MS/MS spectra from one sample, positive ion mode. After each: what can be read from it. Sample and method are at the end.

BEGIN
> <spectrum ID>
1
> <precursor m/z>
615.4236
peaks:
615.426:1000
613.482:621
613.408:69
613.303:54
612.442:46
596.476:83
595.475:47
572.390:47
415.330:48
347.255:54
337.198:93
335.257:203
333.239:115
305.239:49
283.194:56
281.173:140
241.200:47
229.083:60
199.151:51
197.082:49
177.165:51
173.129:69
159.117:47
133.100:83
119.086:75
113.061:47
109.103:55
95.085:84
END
Ion formula probably C35H60NaO7+. RT = 658 s.
Peak assignments: 95.085 C7H11+ | 119.086 C9H11+ | 133.100 C10H13+ | 159.117 C12H15+ | 229.083 C12H14NaO3+ | 281.173 C14H26NaO4+ | 333.239 C19H34NaO3+ | 335.257 C21H35O3+ | 337.198 C17H30NaO5+ | 347.255 C20H36NaO3+ | 615.426 C35H60NaO7+ (precursor)

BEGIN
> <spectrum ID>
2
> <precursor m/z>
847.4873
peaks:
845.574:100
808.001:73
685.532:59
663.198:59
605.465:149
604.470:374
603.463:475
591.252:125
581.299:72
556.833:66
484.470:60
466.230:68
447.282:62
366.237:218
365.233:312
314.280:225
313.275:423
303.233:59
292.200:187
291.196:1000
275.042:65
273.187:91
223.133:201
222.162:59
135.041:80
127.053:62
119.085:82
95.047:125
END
Fragments with one fitting formula: 119.085 C9H11+. No formula scored well. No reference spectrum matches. RT = 659 s

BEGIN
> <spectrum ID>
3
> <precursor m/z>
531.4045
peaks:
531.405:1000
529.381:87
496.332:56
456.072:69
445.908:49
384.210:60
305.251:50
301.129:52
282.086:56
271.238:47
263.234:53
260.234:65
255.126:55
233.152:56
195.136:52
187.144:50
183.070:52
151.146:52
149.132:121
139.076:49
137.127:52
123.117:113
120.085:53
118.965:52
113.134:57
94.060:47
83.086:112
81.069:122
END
Ion formula C33H55O5+; adduct and structure open. RT = 673 s

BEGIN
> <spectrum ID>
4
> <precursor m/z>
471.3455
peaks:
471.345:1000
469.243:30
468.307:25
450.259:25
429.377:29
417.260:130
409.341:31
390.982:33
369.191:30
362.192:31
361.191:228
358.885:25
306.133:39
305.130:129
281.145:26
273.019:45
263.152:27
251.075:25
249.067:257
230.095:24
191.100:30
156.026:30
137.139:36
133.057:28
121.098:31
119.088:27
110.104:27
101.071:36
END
Ion formula probably C30H47O4+. This scan alone may not settle the call. RT = 679 s

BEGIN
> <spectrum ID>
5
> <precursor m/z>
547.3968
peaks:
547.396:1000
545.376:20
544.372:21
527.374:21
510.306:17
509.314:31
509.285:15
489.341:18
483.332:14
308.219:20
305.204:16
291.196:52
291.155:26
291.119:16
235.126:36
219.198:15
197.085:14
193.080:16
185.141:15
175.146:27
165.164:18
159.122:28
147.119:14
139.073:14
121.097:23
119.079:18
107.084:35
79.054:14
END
Fragments with one fitting formula: 165.164 C12H21+, 121.097 C4H13N2O2+, 79.054 C6H7+. No formula scored well. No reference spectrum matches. RT = 699 s

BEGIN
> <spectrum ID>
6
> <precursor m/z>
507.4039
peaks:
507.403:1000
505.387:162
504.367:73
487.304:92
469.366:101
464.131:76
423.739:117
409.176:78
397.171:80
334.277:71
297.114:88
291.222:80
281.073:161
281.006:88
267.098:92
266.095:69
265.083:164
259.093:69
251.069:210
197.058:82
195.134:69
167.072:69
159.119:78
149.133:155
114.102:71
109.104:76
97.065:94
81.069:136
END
Ion formula probably C31H55O5+. RT = 699 s

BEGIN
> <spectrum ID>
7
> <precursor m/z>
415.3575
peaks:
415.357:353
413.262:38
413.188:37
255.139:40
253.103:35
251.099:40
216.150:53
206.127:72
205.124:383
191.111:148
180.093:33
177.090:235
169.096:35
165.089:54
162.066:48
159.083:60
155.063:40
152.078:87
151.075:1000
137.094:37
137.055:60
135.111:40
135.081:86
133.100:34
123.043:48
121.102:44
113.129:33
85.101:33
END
Ion formula probably C28H47O2+. This scan alone may not settle the call. RT = 720 s.
Peak assignments: 123.043 C7H7O2+ | 151.075 C9H11O2+ | 177.090 C11H13O2+ | 415.357 C28H47O2+ (precursor)
Structure candidates for C28H46O2 [M+H]+, most likely first: CC(=CCCC1(C)CCc2cc(O)c(C)c(C)c2O1)CCCC(C)CCCC(C)C, p=10% | dehydro-gamma-tocopherol, Cc1c(O)cc2c(c1C)OC(C)(CCCC(C)CCCC(C)CCCC(C)C)C=C2, p=8% | CC(=CCCC1(C)CCc2c(C)c(O)cc(C)c2O1)CCCC(C)CCCC(C)C, p=6% | CC(=CCCC(C)CCCC1(C)CCc2cc(O)c(C)c(C)c2O1)CCCC(C)C, p=6% | CC(=CCCC(C)CCCC1(C)CCc2c(C)c(O)cc(C)c2O1)CCCC(C)C, p=5% | not listed, p=65%

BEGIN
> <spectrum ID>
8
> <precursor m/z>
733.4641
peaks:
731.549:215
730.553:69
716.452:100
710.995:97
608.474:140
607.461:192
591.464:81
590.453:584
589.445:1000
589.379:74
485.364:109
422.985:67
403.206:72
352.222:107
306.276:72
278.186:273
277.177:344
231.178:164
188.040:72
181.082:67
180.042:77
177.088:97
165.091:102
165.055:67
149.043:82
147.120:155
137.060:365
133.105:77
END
Fragments with one fitting formula: 165.091 C10H13O2+, 137.060 C8H9O2+. No formula scored well. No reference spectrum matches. RT = 731 s

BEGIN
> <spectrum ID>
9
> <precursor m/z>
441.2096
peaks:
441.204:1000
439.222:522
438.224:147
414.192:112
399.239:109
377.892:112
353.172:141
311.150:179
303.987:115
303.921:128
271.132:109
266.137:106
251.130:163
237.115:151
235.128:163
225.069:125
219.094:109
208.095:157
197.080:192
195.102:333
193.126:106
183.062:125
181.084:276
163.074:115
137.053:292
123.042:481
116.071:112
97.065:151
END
Fragments with one fitting formula: 116.071 C5H10NO2+, 97.065 C6H9O+. No formula scored well. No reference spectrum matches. RT = 860 s

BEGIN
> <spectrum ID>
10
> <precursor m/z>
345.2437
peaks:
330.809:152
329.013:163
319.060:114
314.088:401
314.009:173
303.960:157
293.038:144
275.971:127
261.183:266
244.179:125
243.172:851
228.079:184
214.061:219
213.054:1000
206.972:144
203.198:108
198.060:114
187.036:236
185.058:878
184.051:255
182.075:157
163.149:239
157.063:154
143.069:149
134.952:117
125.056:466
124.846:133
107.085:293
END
Ion formula probably C22H33O3+. This scan alone may not settle the call. Much of the strong signal is not assigned to this ion. RT = 898 s

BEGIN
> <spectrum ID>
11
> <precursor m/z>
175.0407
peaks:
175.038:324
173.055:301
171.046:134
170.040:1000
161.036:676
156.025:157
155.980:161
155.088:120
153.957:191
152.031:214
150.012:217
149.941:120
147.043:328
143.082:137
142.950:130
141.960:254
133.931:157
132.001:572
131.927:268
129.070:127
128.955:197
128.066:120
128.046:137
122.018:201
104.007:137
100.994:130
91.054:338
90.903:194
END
No formula scored well. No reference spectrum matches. RT = 899 s

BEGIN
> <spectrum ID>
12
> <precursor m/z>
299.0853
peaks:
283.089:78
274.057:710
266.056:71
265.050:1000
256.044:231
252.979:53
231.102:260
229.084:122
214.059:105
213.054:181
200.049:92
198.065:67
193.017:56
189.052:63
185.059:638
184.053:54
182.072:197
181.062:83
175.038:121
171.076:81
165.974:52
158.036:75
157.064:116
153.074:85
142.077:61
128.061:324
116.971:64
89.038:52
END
Fragments with one fitting formula: 171.076 C7H11N2O3+, 89.038 C7H5+. No formula scored well. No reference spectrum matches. RT = 899 s

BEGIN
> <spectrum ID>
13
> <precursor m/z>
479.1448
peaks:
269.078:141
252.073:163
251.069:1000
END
Ion formula C28H24NaO6+; adduct and structure open. RT = 901 s

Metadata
Organism or sample type: Citrus sinensis
Mass spectrometer: maXis 4G
Preparation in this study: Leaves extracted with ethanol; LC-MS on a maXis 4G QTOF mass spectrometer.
Study design: Leaf tissue of sweet orange trees from orchards was profiled by untargeted metabolomics. Trees include huanglongbing (greening) affected trees and survivor trees with modest decline.
Sample: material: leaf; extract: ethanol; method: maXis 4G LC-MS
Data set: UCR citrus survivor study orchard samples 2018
